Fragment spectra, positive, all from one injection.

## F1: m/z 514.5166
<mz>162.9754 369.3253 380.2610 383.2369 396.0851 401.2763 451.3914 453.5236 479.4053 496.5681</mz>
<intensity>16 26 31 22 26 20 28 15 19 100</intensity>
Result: Tentative composition C32H68NO3+. This scan alone may not settle the call. Much of the strong signal is not assigned to this ion. RT 3822 s.

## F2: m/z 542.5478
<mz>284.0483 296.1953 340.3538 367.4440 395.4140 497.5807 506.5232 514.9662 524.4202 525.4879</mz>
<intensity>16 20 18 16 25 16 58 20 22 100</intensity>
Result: Tentative composition C34H72NO3+. Much of the strong signal is not assigned to this ion. RT 3822 s.

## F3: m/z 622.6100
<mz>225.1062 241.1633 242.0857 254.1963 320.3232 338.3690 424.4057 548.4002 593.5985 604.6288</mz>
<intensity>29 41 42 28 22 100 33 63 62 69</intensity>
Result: Tentative composition C40H80NO3+. This scan alone may not settle the call. RT 3823 s.

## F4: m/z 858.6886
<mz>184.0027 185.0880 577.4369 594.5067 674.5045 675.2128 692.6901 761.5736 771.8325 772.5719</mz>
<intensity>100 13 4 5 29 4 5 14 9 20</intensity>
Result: Tentative composition C49H97NO8P+. This scan alone may not settle the call. RT 3823 s.

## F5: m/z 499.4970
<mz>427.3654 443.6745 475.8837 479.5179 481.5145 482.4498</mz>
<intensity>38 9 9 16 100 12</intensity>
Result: Tentative composition C32H65O3+. The selected precursor is its M+2 isotope peak. RT 3827 s.

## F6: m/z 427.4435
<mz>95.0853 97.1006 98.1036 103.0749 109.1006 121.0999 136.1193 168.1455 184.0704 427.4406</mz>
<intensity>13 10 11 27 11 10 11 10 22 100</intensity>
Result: By mass alone: 109.1006 C8H13+, 97.1006 C7H13+, 95.0853 C7H11+. No confident formula. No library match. RT 3829 s.

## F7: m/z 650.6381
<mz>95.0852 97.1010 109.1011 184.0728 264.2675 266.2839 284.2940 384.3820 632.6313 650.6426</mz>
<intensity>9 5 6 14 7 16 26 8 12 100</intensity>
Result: Neutral losses: H2O to 632.6313. By mass alone: 109.1011 C8H13+, 97.1010 C7H13+, 95.0852 C7H11+. No confident formula. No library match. RT 3833 s.

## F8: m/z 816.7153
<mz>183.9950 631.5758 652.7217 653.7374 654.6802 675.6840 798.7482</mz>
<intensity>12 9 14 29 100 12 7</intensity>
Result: Tentative composition C48H96NO8+. The selected precursor is its M+2 isotope peak. RT 3837 s.

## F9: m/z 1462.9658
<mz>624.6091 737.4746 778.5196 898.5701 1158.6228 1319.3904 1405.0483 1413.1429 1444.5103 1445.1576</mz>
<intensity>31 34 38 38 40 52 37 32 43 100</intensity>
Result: Tentative composition C81H142NO17P2+. This scan alone may not settle the call. Much of the strong signal is not assigned to this ion. RT 3838 s.

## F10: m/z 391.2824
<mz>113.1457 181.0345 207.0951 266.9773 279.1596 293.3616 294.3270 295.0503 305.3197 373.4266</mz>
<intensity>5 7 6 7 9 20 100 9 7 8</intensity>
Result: Tentative composition C24H39O4+. This scan alone may not settle the call. Much of the strong signal is not assigned to this ion. RT 3839 s.

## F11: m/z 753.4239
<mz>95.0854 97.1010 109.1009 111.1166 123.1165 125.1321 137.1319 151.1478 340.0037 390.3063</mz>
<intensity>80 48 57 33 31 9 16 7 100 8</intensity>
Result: By mass alone: 151.1478 C11H19+, 137.1319 C10H17+, 125.1321 C9H17+, 123.1165 C9H15+, 111.1166 C8H15+, 109.1009 C8H13+, 97.1010 C7H13+, 95.0854 C7H11+. No confident formula. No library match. RT 3839 s.

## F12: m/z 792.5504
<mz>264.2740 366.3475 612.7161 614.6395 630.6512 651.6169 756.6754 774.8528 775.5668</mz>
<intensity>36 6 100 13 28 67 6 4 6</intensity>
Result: Composition C45H79NO8P+; not identified further. This scan alone may not settle the call. Much of the strong signal is not assigned to this ion. RT 3842 s.

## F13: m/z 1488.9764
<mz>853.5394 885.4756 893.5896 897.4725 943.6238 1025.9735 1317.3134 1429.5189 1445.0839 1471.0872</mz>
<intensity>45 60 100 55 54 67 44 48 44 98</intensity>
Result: Tentative composition C83H144NO17P2+. This scan alone may not settle the call. Much of the strong signal is not assigned to this ion. RT 3845 s.

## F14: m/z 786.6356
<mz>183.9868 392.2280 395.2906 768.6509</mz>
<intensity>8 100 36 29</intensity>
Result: Composition C45H89NO7P+; not identified further. This scan alone may not settle the call. RT 3846 s.

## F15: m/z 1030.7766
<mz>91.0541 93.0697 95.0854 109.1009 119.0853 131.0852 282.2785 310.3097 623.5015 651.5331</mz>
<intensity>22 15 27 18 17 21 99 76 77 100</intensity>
<annotation>"C7H7+" "C7H9+" "C7H11+" "C8H13+" "C9H11+" "C10H11+" "C18H36NO+" "C20H40NO+" "" ""</annotation>
Result: Tentative composition C61H109NO9P+. This scan alone may not settle the call. RT 3848 s.
Structure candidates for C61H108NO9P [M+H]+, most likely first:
  CCC=CCC=CCC=CCCCCCCCCCC(=O)OCC(COP(=O)(O)OCCNC(=O)CCCCCCCCCCCCCCC)OC(=O)CCCCCCCCCC=CCC=CCC=CCC, p=0.06
  CCC=CCC=CCC=CCC=CCC=CCC=CCCCCCCCCCCCCCCCCC(=O)OCC(COP(=O)(O)OCCNC(=O)CCCCCCCCCCCCCCC)OC(=O)CCC, p=0.03
  CCC=CCC=CCC=CCCCCCCCCCC(=O)OC(COC(=O)CCCCCCC=CCC=CCC=CCCCCC)COP(=O)(O)OCCNC(=O)CCCCCCCCCCCCCCC, p=0.03
  not listed, p=0.88

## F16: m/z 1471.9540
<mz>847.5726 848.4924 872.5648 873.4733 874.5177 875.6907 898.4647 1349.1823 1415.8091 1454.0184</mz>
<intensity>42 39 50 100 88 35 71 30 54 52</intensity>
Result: Tentative composition C81H142NaO17P2+. This scan alone may not settle the call. Much of the strong signal is not assigned to this ion. RT 3849 s.

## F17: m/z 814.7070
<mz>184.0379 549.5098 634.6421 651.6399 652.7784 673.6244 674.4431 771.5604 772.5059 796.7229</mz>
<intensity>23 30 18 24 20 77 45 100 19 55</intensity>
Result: Tentative composition C48H96NO8+. This scan alone may not settle the call. RT 3857 s.

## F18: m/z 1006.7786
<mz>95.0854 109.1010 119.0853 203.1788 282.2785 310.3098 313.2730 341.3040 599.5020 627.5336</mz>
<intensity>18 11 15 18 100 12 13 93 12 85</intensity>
<annotation>"C7H11+" "C8H13+" "C9H11+" "C15H23+" "C18H36NO+" "C20H40NO+" "C19H37O3+" "C21H41O3+" "C39H67O4+" "C41H71O4+"</annotation>
Result: Tentative composition C59H109NO9P+. RT 3878 s.
Structure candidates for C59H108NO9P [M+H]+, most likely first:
  CCCCCC=CCC=CCC=CCC=CCCCC(=O)OC(COC(=O)CCCCCCCCCCCCCCCCC)COP(=O)(O)OCCNC(=O)CCCCCCCCCCCCCCC, p=0.25
  CCCCCC=CCC=CCC=CCC=CCCCC(=O)OCC(COP(=O)(O)OCCNC(=O)CCCCCCCCCCCCCCC)OC(=O)CCCCCCCCCCCCCCCCC, p=0.20
  not listed, p=0.55

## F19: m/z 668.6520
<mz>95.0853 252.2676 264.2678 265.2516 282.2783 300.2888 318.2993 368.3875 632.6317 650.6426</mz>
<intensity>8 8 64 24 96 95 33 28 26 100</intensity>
<annotation>"C7H11+" "C17H34N+" "C18H34N+" "C18H33O+" "C18H36NO+" "C18H38NO2+" "C18H40NO3+" "C24H50NO+" "C42H82NO2+" "C42H84NO3+"</annotation>
Result: Probably Cer 42:0;O3, C42H85NO4, as [M+H]+. RT 3879 s.

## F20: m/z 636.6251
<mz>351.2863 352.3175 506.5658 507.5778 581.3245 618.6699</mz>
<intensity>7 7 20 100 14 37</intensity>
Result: Tentative composition C41H82NO3+. RT 3881 s.

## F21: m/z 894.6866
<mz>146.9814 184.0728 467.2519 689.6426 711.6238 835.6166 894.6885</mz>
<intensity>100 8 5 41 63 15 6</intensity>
<annotation>"C2H5NaO4P+" "" "C23H41NaO6P+" "" "" "C47H89NaO8P+" "C50H98NNaO8P+ precursor"</annotation>
Result: Probably PC 42:1, C50H98NO8P, as [M+Na]+. Another ion of the same compound would help confirm this. RT 3882 s.

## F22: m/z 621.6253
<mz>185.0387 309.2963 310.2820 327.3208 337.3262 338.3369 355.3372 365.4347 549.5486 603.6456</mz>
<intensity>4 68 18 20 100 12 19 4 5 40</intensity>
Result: Composition C40H81N2O2+; not identified further. This scan alone may not settle the call. Much of the strong signal is not assigned to this ion. RT 3885 s.

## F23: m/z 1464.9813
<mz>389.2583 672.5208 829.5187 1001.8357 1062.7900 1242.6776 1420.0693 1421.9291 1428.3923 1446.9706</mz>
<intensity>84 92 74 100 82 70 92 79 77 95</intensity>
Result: Tentative composition C81H144NO17P2+. Much of the strong signal is not assigned to this ion. RT 3886 s.

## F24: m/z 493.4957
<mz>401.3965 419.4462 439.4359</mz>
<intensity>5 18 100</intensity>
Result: Tentative composition C33H65O2+. Another ion of the same compound would help confirm this. Much of the strong signal is not assigned to this ion. RT 3889 s.

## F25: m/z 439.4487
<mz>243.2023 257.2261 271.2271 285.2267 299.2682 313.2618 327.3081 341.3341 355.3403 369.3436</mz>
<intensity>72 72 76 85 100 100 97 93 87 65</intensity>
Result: Composition C29H59O2+; not identified further. This scan alone may not settle the call. Much of the strong signal is not assigned to this ion. RT 3890 s.

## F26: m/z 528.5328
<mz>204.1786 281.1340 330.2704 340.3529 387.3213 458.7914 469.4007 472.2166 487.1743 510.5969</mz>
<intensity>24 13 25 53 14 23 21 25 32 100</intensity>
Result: Tentative composition C33H70NO3+. This scan alone may not settle the call. RT 3890 s.

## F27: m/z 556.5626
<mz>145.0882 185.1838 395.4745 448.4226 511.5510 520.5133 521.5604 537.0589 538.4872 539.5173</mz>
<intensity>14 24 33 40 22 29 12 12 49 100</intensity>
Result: Tentative composition C35H74NO3+. This scan alone may not settle the call. Much of the strong signal is not assigned to this ion. RT 3892 s.

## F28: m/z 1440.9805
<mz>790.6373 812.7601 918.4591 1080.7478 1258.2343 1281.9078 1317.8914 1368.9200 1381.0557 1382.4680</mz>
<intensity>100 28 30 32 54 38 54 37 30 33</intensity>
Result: Tentative composition C79H144NO17P2+. This scan alone may not settle the call. Much of the strong signal is not assigned to this ion. RT 3893 s.

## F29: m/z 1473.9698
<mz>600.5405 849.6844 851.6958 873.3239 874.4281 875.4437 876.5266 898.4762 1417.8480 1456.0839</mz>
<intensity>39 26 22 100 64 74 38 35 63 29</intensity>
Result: Tentative composition C81H144NaO17P2+. This scan alone may not settle the call. Much of the strong signal is not assigned to this ion. RT 3894 s.

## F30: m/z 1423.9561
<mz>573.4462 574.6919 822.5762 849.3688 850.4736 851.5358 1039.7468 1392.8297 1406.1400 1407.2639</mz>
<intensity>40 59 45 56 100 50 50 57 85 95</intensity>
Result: Tentative composition C79H141O17P2+. Another ion of the same compound would help confirm this. RT 3896 s.

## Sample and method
Organism or sample type: Mus musculus
Instrument: LTQ Orbitrap Velos
Run details: method: LC-MS/MS lipidomics, positive mode, C18 150 mm; material: brain cortex; treatment: mock (PBS); time: 2 days; extract: MPLEx chloroform/methanol, lipid phase; strain: C57BL/6J
Title: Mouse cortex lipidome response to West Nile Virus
